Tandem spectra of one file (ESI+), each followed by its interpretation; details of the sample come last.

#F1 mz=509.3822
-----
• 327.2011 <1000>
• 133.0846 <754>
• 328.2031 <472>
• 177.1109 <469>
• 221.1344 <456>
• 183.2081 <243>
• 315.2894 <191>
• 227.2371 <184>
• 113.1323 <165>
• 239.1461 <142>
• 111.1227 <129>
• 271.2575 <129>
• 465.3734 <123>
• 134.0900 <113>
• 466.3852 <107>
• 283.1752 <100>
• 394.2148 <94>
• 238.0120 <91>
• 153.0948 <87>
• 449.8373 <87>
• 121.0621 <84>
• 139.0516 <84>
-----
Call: Ion formula probably C30H53O6+. This scan alone may not settle the call. RT 6.8 min.

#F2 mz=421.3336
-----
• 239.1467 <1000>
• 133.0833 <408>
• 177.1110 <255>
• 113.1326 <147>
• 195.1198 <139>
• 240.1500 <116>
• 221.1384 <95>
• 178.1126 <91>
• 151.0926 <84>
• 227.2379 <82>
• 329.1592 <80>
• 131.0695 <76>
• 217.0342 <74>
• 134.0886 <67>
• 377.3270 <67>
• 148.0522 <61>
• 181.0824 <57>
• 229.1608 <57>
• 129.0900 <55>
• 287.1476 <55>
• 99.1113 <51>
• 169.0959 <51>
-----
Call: Ion formula probably C26H45O4+. This scan alone may not settle the call. Some main peaks are unassigned, so the spectrum may be mixed. RT 6.8 min.

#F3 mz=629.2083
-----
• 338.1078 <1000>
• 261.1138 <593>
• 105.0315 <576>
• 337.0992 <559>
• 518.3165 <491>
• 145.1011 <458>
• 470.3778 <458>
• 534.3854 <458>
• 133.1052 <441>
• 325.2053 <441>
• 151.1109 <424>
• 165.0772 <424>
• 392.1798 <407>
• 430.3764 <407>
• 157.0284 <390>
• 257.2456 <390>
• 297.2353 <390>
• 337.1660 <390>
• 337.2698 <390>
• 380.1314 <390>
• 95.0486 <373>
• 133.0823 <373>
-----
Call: Ion formula probably C26H38NaO16+. This ion alone may not settle the call. RT 6.9 min.

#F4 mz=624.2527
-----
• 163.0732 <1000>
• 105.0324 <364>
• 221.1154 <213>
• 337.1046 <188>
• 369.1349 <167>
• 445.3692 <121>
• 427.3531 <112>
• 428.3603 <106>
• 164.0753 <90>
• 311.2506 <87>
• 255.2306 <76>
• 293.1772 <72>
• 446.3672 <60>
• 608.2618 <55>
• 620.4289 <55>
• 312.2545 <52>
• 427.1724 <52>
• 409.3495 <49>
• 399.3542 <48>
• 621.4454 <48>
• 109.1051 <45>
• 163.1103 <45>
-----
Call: Ion formula probably C26H42NO16+. This scan alone may not settle the call. RT 6.9 min.

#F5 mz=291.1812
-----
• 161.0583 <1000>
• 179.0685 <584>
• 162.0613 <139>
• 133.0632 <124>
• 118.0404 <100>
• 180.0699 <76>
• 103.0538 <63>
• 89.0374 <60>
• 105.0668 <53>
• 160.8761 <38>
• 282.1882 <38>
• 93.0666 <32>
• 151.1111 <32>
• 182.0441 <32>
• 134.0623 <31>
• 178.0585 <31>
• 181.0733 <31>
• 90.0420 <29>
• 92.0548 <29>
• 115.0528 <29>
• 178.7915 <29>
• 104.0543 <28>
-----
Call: Ion formula probably C15H23N4O2+. RT 7.2 min.
Candidates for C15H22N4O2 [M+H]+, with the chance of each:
- COc1ccc(C=CC(=O)NCCCCNC(=N)N)cc1 (in silico): 0.16
- something else: 0.84

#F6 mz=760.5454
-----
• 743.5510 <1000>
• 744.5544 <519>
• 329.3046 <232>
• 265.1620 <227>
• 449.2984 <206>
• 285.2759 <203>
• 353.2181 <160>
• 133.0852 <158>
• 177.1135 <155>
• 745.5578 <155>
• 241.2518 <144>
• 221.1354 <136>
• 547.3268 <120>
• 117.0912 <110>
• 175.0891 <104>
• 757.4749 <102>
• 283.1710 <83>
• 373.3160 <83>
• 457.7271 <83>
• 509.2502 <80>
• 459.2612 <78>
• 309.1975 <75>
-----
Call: Ion formula probably C37H78NO14+. RT 7.2 min.

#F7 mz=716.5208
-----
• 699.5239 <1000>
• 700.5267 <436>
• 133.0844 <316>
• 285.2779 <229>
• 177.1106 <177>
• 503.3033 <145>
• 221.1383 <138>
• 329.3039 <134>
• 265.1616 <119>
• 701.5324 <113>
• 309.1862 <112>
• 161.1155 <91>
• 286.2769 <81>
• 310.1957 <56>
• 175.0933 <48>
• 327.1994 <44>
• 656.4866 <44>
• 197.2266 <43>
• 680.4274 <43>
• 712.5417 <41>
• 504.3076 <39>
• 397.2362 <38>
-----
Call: Ion formula probably C35H74NO13+. RT 7.3 min.

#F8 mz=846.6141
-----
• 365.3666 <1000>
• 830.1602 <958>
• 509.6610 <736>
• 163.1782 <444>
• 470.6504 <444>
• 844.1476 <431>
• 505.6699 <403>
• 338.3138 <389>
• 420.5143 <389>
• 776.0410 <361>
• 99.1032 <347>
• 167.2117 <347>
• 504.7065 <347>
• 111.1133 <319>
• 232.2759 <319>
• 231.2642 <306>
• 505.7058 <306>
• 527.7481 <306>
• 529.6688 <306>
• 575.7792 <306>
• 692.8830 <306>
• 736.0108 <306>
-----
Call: Ion formula probably C46H89NO10P+. This scan alone may not settle the call. Some main peaks are unassigned, so the spectrum may be mixed. RT 7.7 min.

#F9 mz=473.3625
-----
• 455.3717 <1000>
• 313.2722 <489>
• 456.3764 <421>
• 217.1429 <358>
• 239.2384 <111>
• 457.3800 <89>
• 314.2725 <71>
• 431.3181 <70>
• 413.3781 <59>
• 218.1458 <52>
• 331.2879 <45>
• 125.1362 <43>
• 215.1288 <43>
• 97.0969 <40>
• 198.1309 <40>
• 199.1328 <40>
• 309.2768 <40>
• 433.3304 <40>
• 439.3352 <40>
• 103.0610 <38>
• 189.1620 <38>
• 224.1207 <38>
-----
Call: Ion formula probably C30H49O4+. Some main peaks are unassigned, so the spectrum may be mixed. RT 7.9 min.

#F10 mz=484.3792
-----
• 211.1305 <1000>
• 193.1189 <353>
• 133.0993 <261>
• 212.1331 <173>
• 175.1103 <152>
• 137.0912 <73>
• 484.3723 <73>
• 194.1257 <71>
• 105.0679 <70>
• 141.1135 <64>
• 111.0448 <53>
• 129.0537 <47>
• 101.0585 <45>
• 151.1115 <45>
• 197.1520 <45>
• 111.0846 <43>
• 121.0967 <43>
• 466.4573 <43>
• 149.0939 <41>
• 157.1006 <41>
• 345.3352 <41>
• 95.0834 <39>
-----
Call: Ion formula probably C31H50NO3+. RT 8.4 min.

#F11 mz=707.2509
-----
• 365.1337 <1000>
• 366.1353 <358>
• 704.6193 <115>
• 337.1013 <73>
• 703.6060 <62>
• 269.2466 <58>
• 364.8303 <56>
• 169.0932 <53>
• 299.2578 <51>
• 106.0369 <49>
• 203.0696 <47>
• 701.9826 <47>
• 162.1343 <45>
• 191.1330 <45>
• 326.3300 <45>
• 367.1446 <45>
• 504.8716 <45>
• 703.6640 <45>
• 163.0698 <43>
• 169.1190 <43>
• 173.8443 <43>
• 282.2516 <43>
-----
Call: Ion formula probably C32H44NaO16+. RT 8.7 min.

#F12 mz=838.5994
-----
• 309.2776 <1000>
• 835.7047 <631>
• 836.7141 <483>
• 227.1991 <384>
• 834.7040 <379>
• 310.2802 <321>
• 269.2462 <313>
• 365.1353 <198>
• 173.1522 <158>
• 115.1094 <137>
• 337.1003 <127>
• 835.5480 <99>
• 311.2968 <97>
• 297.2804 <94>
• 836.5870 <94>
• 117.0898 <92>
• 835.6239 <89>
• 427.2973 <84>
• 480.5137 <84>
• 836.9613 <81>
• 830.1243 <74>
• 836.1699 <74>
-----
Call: Ion formula probably C45H85NNaO11+. This ion alone may not settle the call. RT 9.6 min.

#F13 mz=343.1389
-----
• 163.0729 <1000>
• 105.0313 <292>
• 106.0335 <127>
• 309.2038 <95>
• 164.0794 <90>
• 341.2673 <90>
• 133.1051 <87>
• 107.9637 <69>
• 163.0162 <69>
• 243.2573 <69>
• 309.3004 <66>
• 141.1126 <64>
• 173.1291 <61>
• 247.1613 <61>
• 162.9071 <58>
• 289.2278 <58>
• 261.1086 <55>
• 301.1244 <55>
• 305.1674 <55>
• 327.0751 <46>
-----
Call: Mass differences fit C6H12O6 to 163.0729. Ion formula probably C16H23O8+. This ion alone may not settle the call. RT 9.7 min.

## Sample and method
Organism or sample type: Homo sapiens
Instrument: maXis
Preparation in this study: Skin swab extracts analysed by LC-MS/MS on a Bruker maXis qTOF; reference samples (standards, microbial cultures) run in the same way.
This injection: material: skin swab
Dataset: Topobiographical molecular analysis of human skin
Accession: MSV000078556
